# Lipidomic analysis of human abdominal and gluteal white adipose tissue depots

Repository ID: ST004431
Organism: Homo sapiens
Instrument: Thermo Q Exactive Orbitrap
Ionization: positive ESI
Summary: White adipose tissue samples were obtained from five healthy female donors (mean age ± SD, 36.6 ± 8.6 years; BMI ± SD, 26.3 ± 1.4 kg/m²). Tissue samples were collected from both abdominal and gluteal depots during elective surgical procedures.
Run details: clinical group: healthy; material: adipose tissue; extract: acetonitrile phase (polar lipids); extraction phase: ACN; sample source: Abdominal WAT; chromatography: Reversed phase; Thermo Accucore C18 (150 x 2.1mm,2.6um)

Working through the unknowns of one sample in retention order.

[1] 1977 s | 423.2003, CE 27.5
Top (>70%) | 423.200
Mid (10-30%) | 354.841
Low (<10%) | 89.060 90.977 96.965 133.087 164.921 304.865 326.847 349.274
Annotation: The ion is C20H32NaO8+. Another ion of the same compound would help confirm this.

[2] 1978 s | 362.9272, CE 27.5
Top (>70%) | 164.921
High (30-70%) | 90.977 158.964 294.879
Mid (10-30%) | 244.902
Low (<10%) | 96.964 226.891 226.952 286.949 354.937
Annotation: Likely inorganic or metal-containing ion. The spectrum may be mixed.

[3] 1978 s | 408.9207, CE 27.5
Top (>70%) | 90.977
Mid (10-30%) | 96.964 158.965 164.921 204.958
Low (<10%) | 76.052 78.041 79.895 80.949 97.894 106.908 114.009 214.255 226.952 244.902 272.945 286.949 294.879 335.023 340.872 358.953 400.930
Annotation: Likely inorganic or metal-containing ion.

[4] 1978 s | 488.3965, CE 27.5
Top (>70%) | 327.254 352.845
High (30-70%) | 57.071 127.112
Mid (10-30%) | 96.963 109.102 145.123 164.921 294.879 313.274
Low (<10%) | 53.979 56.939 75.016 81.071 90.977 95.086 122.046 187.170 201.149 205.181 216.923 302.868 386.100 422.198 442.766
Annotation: The ion is C27H54NO6+. Likely class: Glycerolipids.
Fragment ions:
  327.254 = C19H35O4+
  313.274 = C19H37O3+
  205.181 = C11H25O3+
  201.149 = C11H21O3+
  187.170 = C11H23O2+
  145.123 = C8H17O2+
  127.112 = C8H15O+
  109.102 = C8H13+
  95.086 = C7H11+
  81.071 = C6H9+
  57.071 = C4H9+

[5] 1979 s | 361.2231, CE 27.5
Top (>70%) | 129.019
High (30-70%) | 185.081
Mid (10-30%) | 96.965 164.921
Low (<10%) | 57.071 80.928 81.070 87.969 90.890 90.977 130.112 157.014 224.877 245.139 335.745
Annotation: [M+H]+ of C18H32O7, probably Tributyl citrate, CCCCOC(=O)CC(O)(CC(=O)OCCCC)C(=O)OCCCC. Likely class: Carboxylic acids and derivatives.
Fragment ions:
  245.139 = C12H21O5+
  185.081 = C9H13O4+
  157.014 = C6H5O5+
  129.019 = C5H5O4+
Chance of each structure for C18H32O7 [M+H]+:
  Tributyl citrate, CCCCOC(=O)CC(O)(CC(=O)OCCCC)C(=O)OCCCC 0.81
  tris(2-methylpropyl) 2-hydroxypropane-1,2,3-tricarboxylate, CC(C)COC(=O)CC(O)(CC(=O)OCC(C)C)C(=O)OCC(C)C 0.05
  other 0.14

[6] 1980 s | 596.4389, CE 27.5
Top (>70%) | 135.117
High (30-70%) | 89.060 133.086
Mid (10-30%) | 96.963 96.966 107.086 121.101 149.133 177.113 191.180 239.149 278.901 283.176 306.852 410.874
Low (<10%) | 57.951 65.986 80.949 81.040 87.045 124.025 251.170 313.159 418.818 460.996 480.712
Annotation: Best ion formula, uncertain: C30H62NO10+. The call may need more than this one scan.
Fragment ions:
  283.176 = C12H27O7+
  239.149 = C10H23O6+
  191.180 = C14H23+
  177.113 = C8H17O4+
  149.133 = C11H17+
  135.117 = C10H15+
  133.086 = C6H13O3+
  121.101 = C9H13+
  107.086 = C8H11+
  89.060 = C4H9O2+
  87.045 = C4H7O2+

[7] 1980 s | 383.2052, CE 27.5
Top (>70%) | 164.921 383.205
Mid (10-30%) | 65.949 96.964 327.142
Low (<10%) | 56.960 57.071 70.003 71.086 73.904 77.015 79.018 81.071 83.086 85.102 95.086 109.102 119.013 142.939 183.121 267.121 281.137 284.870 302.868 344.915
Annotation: The ion is C18H32NaO7+. Much of the strong signal is not assigned to this ion.

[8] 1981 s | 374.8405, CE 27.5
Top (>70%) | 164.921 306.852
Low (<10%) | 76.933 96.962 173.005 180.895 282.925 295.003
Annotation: Likely inorganic or metal-containing ion.

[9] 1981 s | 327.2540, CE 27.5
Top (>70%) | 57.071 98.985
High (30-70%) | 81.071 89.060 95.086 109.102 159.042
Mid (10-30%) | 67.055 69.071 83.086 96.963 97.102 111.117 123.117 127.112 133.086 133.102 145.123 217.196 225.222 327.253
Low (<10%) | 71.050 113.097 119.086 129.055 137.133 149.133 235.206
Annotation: Best ion formula, uncertain: C19H35O4+. Possibly formed in the source. The spectrum may be mixed.
Fragment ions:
  327.253 = precursor
  235.206 = C16H27O+ loss of C3H8O3
  225.222 = C15H29O+
  217.196 = C16H25+
  149.133 = C11H17+
  145.123 = C8H17O2+
  137.133 = C10H17+
  133.102 = C10H13+
  129.055 = C6H9O3+
  127.112 = C8H15O+
  123.117 = C9H15+
  119.086 = C9H11+
  113.097 = C7H13O+
  111.117 = C8H15+
  109.102 = C8H13+
  97.102 = C7H13+
  95.086 = C7H11+
  83.086 = C6H11+
  81.071 = C6H9+
  71.050 = C4H7O+
  69.071 = C5H9+
  67.055 = C5H7+
  57.071 = C4H9+

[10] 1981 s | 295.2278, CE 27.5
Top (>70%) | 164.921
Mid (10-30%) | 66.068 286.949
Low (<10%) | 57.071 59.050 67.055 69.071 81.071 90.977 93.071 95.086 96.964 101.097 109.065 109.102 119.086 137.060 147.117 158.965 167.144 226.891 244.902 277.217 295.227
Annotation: Best ion formula, uncertain: C18H31O3+. Much of the strong signal is not assigned to this ion. The spectrum may be mixed.

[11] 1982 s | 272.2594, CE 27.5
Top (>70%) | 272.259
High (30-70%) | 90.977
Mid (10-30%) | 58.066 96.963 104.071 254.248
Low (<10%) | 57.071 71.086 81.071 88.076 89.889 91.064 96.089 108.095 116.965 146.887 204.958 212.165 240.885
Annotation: Likely formula C16H33NO2 ([M+H]+, ion C16H34NO2+).

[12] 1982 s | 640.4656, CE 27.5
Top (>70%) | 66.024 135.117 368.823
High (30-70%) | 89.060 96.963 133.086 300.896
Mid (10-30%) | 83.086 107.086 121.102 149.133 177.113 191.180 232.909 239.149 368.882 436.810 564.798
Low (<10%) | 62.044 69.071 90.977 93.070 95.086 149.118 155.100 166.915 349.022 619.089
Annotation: Best ion formula, uncertain: C32H66NO11+. The call may need more than this one scan. Much of the strong signal is not assigned to this ion. The spectrum may be mixed.

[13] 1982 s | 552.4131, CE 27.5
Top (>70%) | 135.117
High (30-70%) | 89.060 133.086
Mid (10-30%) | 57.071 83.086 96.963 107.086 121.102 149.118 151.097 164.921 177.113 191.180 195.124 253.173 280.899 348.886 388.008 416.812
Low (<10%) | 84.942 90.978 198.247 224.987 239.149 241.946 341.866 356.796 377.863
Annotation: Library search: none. Formula: undetermined. Small ions: 151.097 C6H15O4+, 149.118 C7H17O3+, 135.117 C10H15+, 133.086 C6H13O3+, 121.102 C9H13+, 107.086 C8H11+, 89.060 C4H9O2+, 83.086 C6H11+. Often a marker: 133.086 (polyethylene glycol unit), 89.060 (polyethylene glycol unit); isomers are possible.

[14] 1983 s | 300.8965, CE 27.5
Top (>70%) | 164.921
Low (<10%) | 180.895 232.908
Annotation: Likely inorganic or metal-containing ion.

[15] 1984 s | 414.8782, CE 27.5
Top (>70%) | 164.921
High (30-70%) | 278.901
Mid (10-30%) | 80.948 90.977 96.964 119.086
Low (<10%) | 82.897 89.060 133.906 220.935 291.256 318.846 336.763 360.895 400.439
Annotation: Likely inorganic or metal-containing ion.

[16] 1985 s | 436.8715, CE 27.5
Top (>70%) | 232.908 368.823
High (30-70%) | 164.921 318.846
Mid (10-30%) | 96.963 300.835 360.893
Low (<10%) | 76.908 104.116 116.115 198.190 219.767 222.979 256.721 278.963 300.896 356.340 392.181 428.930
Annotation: Likely inorganic or metal-containing ion. The spectrum may be mixed.

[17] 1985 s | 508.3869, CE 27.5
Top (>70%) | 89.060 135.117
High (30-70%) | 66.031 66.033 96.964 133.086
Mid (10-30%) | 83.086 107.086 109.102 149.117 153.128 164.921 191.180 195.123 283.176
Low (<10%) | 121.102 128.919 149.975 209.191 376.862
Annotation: Best ion formula, uncertain: C26H54NO8+. This scan alone may not settle the call.
Fragment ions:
  283.176 = C12H27O7+
  209.191 = C14H25O+
  195.123 = C8H19O5+
  191.180 = C14H23+
  153.128 = C10H17O+
  149.117 = C7H17O3+
  135.117 = C10H15+
  133.086 = C6H13O3+
  121.102 = C9H13+
  109.102 = C8H13+
  107.086 = C8H11+
  89.060 = C4H9O2+
  83.086 = C6H11+

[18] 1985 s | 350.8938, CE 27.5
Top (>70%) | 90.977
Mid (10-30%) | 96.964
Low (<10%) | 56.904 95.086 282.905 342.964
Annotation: Likely inorganic or metal-containing ion.

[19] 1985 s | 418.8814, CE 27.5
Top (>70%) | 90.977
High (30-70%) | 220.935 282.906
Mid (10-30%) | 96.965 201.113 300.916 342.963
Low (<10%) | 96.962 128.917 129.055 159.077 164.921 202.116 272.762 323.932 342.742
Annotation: Likely inorganic or metal-containing ion.
